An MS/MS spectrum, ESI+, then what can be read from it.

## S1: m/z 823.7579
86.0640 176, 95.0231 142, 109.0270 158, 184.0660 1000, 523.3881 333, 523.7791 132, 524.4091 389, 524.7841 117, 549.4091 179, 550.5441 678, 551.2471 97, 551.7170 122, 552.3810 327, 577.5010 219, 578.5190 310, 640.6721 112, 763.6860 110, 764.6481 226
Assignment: Tentative composition C51H100NO6+. The selected precursor is its M+1 isotope peak. Elutes at 43.8 min.

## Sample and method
Sample origin: Homo sapiens
Instrument: Orbitrap Eclipse
Study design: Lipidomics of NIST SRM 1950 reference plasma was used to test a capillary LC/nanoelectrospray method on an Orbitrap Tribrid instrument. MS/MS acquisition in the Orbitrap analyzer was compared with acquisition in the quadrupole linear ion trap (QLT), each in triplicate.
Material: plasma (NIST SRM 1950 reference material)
Method: MS/MS in quadrupole linear ion trap
Data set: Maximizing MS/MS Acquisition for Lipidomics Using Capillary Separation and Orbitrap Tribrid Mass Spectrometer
Tags: lipidomics, nanoLC, tribrid instrument
